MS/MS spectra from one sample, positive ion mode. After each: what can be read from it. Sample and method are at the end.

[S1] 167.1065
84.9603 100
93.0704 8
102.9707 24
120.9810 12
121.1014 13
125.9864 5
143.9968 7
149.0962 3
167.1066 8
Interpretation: Ion formula probably C10H15O2+. Much of the strong signal is not assigned to this ion. Eluted at 556 s.

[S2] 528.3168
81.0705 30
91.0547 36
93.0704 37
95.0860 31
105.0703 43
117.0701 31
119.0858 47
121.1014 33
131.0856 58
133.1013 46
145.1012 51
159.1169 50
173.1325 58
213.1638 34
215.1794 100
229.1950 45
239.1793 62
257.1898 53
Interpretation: Ion formula probably C27H46NO9+. Eluted at 583 s.
Assigned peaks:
  257.1898 = C18H25O+
  239.1793 = C18H23+
  229.1950 = C17H25+
  215.1794 = C16H23+
  213.1638 = C16H21+
  173.1325 = C13H17+
  159.1169 = C12H15+
  145.1012 = C11H13+
  133.1013 = C10H13+
  131.0856 = C10H11+
  121.1014 = C9H13+
  119.0858 = C9H11+
  117.0701 = C9H9+
  105.0703 = C8H9+
  95.0860 = C7H11+
  93.0704 = C7H9+
  91.0547 = C7H7+
  81.0705 = C6H9+

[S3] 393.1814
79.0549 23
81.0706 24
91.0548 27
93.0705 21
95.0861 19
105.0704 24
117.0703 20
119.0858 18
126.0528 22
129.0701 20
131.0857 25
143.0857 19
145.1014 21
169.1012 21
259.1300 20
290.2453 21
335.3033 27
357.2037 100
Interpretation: Small ions: 169.1012 C13H13+, 145.1014 C11H13+, 143.0857 C11H11+, 131.0857 C10H11+, 129.0701 C10H9+, 119.0858 C9H11+, 117.0703 C9H9+, 105.0704 C8H9+, 95.0861 C7H11+, 93.0705 C7H9+, 91.0548 C7H7+, 81.0706 C6H9+, 79.0549 C6H7+. Commonly read as 91.0548 (benzyl or tropylium), though other structures fit. Eluted at 577 s.

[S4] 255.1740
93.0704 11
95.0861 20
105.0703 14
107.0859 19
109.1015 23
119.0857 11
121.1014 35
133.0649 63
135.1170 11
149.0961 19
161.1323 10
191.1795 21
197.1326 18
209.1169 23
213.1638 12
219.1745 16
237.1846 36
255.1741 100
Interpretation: Ion formula probably C18H23O+. Eluted at 556 s.
Assigned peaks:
  255.1741 = C18H23O+ precursor
  213.1638 = C16H21+ (loss of C2H2O)
  197.1326 = C15H17+ (loss of C3H6O)
  161.1323 = C12H17+ (loss of C6H6O)
  149.0961 = C10H13O+
  135.1170 = C10H15+
  133.0649 = C9H9O+
  121.1014 = C9H13+
  119.0857 = C9H11+
  109.1015 = C8H13+
  107.0859 = C8H11+
  105.0703 = C8H9+
  95.0861 = C7H11+
  93.0704 = C7H9+

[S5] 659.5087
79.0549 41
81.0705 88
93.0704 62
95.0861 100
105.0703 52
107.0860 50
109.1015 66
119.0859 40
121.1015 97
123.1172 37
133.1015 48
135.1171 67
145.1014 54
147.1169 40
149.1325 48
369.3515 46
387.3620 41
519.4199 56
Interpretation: Small ions: 149.1325 C11H17+, 147.1169 C11H15+, 145.1014 C11H13+, 135.1171 C10H15+, 133.1015 C10H13+, 123.1172 C9H15+, 121.1015 C9H13+, 119.0859 C9H11+, 109.1015 C8H13+, 107.0860 C8H11+, 105.0703 C8H9+, 95.0861 C7H11+, 93.0704 C7H9+, 81.0705 C6H9+, 79.0549 C6H7+. Eluted at 546 s.

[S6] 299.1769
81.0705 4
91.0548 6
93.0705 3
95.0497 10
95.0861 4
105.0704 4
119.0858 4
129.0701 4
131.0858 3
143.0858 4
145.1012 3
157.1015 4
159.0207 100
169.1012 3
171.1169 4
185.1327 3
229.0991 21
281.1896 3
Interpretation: Formula candidates: C16H28O3P+ (score 0.72, explains 96%). If right, neutral C16H27O3P, [M+H]+. Under C16H28O3P+: peaks explained: 229.0991 C11H18O3P+, 159.0207 C6H8O3P+, 105.0704 C8H9+, 95.0861 C7H11+, 91.0548 C7H7+. Eluted at 567 s.

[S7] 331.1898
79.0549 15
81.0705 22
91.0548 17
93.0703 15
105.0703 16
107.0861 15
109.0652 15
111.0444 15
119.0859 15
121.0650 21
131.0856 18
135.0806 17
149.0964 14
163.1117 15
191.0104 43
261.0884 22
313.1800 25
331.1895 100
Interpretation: Ion formula C20H27O4+; adduct and structure open. Eluted at 540 s.
Assigned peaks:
  331.1895 = C20H27O4+ precursor
  313.1800 = C20H25O3+ (loss of H2O)
  163.1117 = C11H15O+
  149.0964 = C10H13O+
  135.0806 = C9H11O+
  131.0856 = C10H11+
  121.0650 = C8H9O+
  119.0859 = C9H11+
  111.0444 = C6H7O2+
  109.0652 = C7H9O+
  107.0861 = C8H11+
  105.0703 = C8H9+
  93.0703 = C7H9+
  91.0548 = C7H7+
  81.0705 = C6H9+
  79.0549 = C6H7+

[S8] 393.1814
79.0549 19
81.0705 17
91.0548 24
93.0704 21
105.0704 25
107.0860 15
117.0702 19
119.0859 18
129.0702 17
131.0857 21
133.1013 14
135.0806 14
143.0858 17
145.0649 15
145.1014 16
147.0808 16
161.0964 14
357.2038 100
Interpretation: Small ions: 145.1014 C11H13+, 143.0858 C11H11+, 135.0806 C9H11O+, 133.1013 C10H13+, 131.0857 C10H11+, 129.0702 C10H9+, 119.0859 C9H11+, 117.0702 C9H9+, 107.0860 C8H11+, 105.0704 C8H9+, 93.0704 C7H9+, 91.0548 C7H7+, 81.0705 C6H9+, 79.0549 C6H7+. Commonly read as 91.0548 (benzyl or tropylium), though other structures fit. Eluted at 565 s.

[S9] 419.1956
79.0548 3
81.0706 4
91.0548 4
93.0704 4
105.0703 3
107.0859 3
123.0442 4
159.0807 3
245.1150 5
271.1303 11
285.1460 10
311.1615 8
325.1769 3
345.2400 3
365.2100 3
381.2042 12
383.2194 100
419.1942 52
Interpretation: C22H33ClNaO4+; most likely C22H33ClO4 as [M+Na]+. No structure assigned. Eluted at 598 s.
Assigned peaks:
  419.1942 = C22H33ClNaO4+ precursor
  383.2194 = C22H32NaO4+ (loss of HCl)
  311.1615 = C18H24NaO3+
  285.1460 = C16H22NaO3+
  271.1303 = C15H20NaO3+
  245.1150 = C13H18NaO3+

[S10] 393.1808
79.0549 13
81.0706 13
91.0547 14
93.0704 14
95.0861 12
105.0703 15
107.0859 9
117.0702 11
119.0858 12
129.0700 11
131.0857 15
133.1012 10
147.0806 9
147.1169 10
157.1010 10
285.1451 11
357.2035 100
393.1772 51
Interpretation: Small ions: 157.1010 C12H13+, 147.1169 C11H15+, 133.1012 C10H13+, 131.0857 C10H11+, 129.0700 C10H9+, 119.0858 C9H11+, 117.0702 C9H9+, 107.0859 C8H11+, 105.0703 C8H9+, 95.0861 C7H11+, 93.0704 C7H9+, 91.0547 C7H7+, 81.0706 C6H9+, 79.0549 C6H7+. Eluted at 584 s.

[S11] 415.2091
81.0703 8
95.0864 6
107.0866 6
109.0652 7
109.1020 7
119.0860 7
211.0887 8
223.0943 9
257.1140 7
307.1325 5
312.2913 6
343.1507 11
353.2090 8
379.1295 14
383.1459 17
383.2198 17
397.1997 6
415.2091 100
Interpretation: C22H32NaO6+; most likely C22H32O6 as [M+Na]+. No structure assigned. Eluted at 526 s.
Assigned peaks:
  415.2091 = C22H32NaO6+ precursor
  397.1997 = C22H30NaO5+ (loss of H2O)
  353.2090 = C21H30NaO3+ (loss of CH2O3)
  343.1507 = C18H24NaO5+ (loss of C4H8O)
  223.0943 = C10H16NaO4+
  119.0860 = C9H11+
  109.1020 = C8H13+
  109.0652 = C7H9O+
  107.0866 = C8H11+
  95.0864 = C7H11+
  81.0703 = C6H9+
Chance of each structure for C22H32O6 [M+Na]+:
  0.05 Blinin, CC(=O)OCC12CCC(C)C(C)(CCC3=CC(=O)OC3)C1CC(O)C=C2CO
  0.05 10-hydroperoxy-h4-neuroprostane, CCC=CCC1C2CC(OO2)C1C=CC(CC=CCC=CCCC(=O)O)OO
  0.90 something else

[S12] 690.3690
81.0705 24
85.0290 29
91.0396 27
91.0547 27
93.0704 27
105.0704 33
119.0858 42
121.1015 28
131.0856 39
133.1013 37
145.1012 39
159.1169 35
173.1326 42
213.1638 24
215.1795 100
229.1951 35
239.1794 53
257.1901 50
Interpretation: Ion formula probably C33H56NO14+. Eluted at 545 s.
Assigned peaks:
  257.1901 = C18H25O+
  239.1794 = C18H23+
  229.1951 = C17H25+
  215.1795 = C16H23+
  213.1638 = C16H21+
  173.1326 = C13H17+
  159.1169 = C12H15+
  145.1012 = C11H13+
  133.1013 = C10H13+
  131.0856 = C10H11+
  121.1015 = C9H13+
  119.0858 = C9H11+
  105.0704 = C8H9+
  93.0704 = C7H9+
  91.0547 = C7H7+
  91.0396 = C3H7O3+
  85.0290 = C4H5O2+
  81.0705 = C6H9+

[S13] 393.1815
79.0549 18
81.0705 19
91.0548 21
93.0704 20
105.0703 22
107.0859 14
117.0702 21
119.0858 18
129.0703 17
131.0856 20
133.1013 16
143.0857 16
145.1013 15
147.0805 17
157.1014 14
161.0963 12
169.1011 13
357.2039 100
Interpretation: Ion formula probably C20H31ClNaO4+. This scan alone may not settle the call. Eluted at 572 s.
Assigned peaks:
  357.2039 = C20H30NaO4+ (loss of HCl)
  169.1011 = C13H13+
  161.0963 = C11H13O+
  157.1014 = C12H13+
  147.0805 = C10H11O+
  145.1013 = C11H13+
  143.0857 = C11H11+
  133.1013 = C10H13+
  131.0856 = C10H11+
  129.0703 = C10H9+
  119.0858 = C9H11+
  117.0702 = C9H9+
  107.0859 = C8H11+
  105.0703 = C8H9+
  93.0704 = C7H9+
  91.0548 = C7H7+
  81.0705 = C6H9+
  79.0549 = C6H7+

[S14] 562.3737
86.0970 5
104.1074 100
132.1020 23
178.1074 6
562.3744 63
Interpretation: [M+H]+ of C32H51NO7; a weak lead is LDGCC 22:6, CCC=CCC=CCC=CCC=CCC=CCC=CCCC(=O)OCC(O)COC(OCC[N+](C)(C)C)C(=O)[O-] or something close to it. Class: Glycerolipids. Eluted at 606 s.
Assigned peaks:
  562.3744 = C32H52NO7+ precursor
  178.1074 = C7H16NO4+
  132.1020 = C6H14NO2+
  104.1074 = C5H14NO+
  86.0970 = C5H12N+
Chance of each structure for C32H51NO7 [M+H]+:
  0.66 LDGCC 22:6, CCC=CCC=CCC=CCC=CCC=CCC=CCCC(=O)OCC(O)COC(OCC[N+](C)(C)C)C(=O)[O-]
  0.03 CCC=CCC=CCC=CCC=CCC=CCC=CCCC(=O)OC(CO)COC(OCC[N+](C)(C)C)C(=O)[O-] (in silico)
  0.31 something else

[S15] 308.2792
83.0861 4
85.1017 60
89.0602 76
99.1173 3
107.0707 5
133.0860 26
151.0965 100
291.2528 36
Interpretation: [M+NH4]+ of C16H34O4; a weak lead is 2-[2-(2-decoxyethoxy)ethoxy]ethanol, CCCCCCCCCCOCCOCCOCCO or something close to it. Eluted at 604 s.
Assigned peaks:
  291.2528 = C16H35O4+ (loss of NH3)
  151.0965 = C6H15O4+
  107.0707 = C4H11O3+
  85.1017 = C6H13+
Chance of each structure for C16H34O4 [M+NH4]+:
  0.56 2-[2-(2-decoxyethoxy)ethoxy]ethanol, CCCCCCCCCCOCCOCCOCCO
  0.11 2-[2-[2-(8-methylnonoxy)ethoxy]ethoxy]ethanol, CC(C)CCCCCCCOCCOCCOCCO
  0.33 something else

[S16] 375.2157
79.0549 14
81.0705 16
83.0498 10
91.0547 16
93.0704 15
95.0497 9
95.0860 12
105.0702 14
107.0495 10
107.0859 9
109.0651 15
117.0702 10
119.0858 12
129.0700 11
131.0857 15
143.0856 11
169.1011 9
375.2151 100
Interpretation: C20H32NaO5+; most likely C20H32O5 as [M+Na]+. No structure assigned. This ion alone may not settle the call. Eluted at 535 s.
Assigned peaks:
  375.2151 = C20H32NaO5+ precursor
  169.1011 = C13H13+
  143.0856 = C11H11+
  131.0857 = C10H11+
  129.0700 = C10H9+
  119.0858 = C9H11+
  117.0702 = C9H9+
  109.0651 = C7H9O+
  107.0859 = C8H11+
  107.0495 = C7H7O+
  105.0702 = C8H9+
  95.0860 = C7H11+
  95.0497 = C6H7O+
  93.0704 = C7H9+
  91.0547 = C7H7+
  83.0498 = C5H7O+
  81.0705 = C6H9+
  79.0549 = C6H7+

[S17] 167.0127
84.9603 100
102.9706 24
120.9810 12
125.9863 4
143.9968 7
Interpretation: Reads as inorganic or metal-containing ion. Eluted at 544 s.

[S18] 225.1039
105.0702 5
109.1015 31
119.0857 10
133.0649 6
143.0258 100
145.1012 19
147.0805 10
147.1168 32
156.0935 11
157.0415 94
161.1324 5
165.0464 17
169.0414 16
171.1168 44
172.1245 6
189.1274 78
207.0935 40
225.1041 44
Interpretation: C13H18ClO+; most likely C13H17ClO as [M+H]+. No structure assigned. Eluted at 580 s.
Assigned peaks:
  225.1041 = C13H18ClO+ precursor
  207.0935 = C13H16Cl+ (loss of H2O)
  189.1274 = C13H17O+ (loss of HCl)
  171.1168 = C13H15+ (loss of H3ClO)
  169.0414 = C9H10ClO+ (loss of C4H8)
  165.0464 = C10H10Cl+ (loss of C3H8O)
  161.1324 = C12H17+ (loss of CHClO)
  157.0415 = C8H10ClO+ (loss of C5H8)
  147.1168 = C11H15+ (loss of C2H3ClO)
  147.0805 = C10H11O+ (loss of C3H7Cl)
  145.1012 = C11H13+ (loss of C2H5ClO)
  143.0258 = C7H8ClO+ (loss of C6H10)
  133.0649 = C9H9O+ (loss of C4H9Cl)
  119.0857 = C9H11+
  109.1015 = C8H13+
  105.0702 = C8H9+

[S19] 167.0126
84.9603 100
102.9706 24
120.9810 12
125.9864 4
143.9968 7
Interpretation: Reads as inorganic or metal-containing ion. Eluted at 538 s.

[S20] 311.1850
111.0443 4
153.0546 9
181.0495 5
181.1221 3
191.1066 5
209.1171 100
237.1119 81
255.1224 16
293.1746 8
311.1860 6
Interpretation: C17H27O5+; most likely C17H26O5 as [M+H]+. No structure assigned. Eluted at 553 s.
Assigned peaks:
  311.1860 = C17H27O5+ precursor
  293.1746 = C17H25O4+ (loss of H2O)
  255.1224 = C13H19O5+ (loss of C4H8)
  237.1119 = C13H17O4+ (loss of C4H10O)
  209.1171 = C12H17O3+
  191.1066 = C12H15O2+
  181.0495 = C9H9O4+
  153.0546 = C8H9O3+
  111.0443 = C6H7O2+

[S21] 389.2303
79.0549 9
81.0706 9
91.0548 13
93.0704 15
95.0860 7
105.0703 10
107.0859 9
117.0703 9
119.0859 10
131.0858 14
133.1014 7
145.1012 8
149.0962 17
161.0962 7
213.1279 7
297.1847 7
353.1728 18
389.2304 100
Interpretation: Ion formula probably C21H34NaO5+. This ion alone may not settle the call. Eluted at 568 s.
Assigned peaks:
  389.2304 = C21H34NaO5+ precursor
  297.1847 = C20H25O2+ (loss of CH9NaO3)
  213.1279 = C15H17O+
  161.0962 = C11H13O+
  149.0962 = C10H13O+
  145.1012 = C11H13+
  133.1014 = C10H13+
  131.0858 = C10H11+
  119.0859 = C9H11+
  117.0703 = C9H9+
  107.0859 = C8H11+
  105.0703 = C8H9+
  95.0860 = C7H11+
  93.0704 = C7H9+
  91.0548 = C7H7+
  81.0706 = C6H9+
  79.0549 = C6H7+

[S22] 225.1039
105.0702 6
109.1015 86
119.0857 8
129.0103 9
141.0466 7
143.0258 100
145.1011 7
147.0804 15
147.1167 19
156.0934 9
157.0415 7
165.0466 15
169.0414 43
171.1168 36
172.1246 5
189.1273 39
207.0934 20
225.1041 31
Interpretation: C13H18ClO+; most likely C13H17ClO as [M+H]+. No structure assigned. Eluted at 602 s.
Assigned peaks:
  225.1041 = C13H18ClO+ precursor
  207.0934 = C13H16Cl+ (loss of H2O)
  189.1273 = C13H17O+ (loss of HCl)
  171.1168 = C13H15+ (loss of H3ClO)
  169.0414 = C9H10ClO+ (loss of C4H8)
  165.0466 = C10H10Cl+ (loss of C3H8O)
  157.0415 = C8H10ClO+ (loss of C5H8)
  147.1167 = C11H15+ (loss of C2H3ClO)
  147.0804 = C10H11O+ (loss of C3H7Cl)
  145.1011 = C11H13+ (loss of C2H5ClO)
  143.0258 = C7H8ClO+ (loss of C6H10)
  141.0466 = C8H10Cl+ (loss of C5H8O)
  129.0103 = C6H6ClO+ (loss of C7H12)
  119.0857 = C9H11+
  109.1015 = C8H13+
  105.0702 = C8H9+

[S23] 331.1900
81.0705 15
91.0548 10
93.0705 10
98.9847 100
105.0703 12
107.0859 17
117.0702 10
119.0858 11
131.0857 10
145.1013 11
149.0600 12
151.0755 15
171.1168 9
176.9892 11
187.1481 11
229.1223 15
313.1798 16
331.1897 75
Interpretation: Ion formula C20H27O4+; adduct and structure open. Eluted at 559 s.
Assigned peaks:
  331.1897 = C20H27O4+ precursor
  313.1798 = C20H25O3+ (loss of H2O)
  229.1223 = C15H17O2+
  187.1481 = C14H19+
  171.1168 = C13H15+
  151.0755 = C9H11O2+
  149.0600 = C9H9O2+
  145.1013 = C11H13+
  131.0857 = C10H11+
  119.0858 = C9H11+
  117.0702 = C9H9+
  107.0859 = C8H11+
  105.0703 = C8H9+
  93.0705 = C7H9+
  91.0548 = C7H7+
  81.0705 = C6H9+

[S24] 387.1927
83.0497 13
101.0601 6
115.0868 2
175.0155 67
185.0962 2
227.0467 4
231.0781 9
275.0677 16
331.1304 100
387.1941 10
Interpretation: Ion formula probably C21H27N2O5+. Eluted at 569 s.
Assigned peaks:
  387.1941 = C21H27N2O5+ precursor
  331.1304 = C17H19N2O5+ (loss of C4H8)
  275.0677 = C13H11N2O5+
  101.0601 = C5H9O2+
  83.0497 = C5H7O+

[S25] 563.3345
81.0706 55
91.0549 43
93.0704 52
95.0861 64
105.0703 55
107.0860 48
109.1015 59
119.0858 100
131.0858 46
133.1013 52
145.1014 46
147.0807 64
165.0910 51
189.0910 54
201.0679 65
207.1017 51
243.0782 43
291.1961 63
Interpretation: Small ions: 145.1014 C11H13+, 133.1013 C10H13+, 131.0858 C10H11+, 119.0858 C9H11+, 109.1015 C8H13+, 107.0860 C8H11+, 105.0703 C8H9+, 95.0861 C7H11+, 93.0704 C7H9+, 91.0549 C7H7+, 81.0706 C6H9+. Commonly read as 91.0549 (benzyl or tropylium), though other structures fit. Formula candidates: C28H52O9P+ (score 0.33, explains 100%). Eluted at 585 s.

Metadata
Organism listed for the study: Lingulodinium
Instrument: Q Exactive
Run details: material: seawater dissolved organic matter (PPL extracted); method: positive mode; setting: coastal pier, red tide bloom
Dataset: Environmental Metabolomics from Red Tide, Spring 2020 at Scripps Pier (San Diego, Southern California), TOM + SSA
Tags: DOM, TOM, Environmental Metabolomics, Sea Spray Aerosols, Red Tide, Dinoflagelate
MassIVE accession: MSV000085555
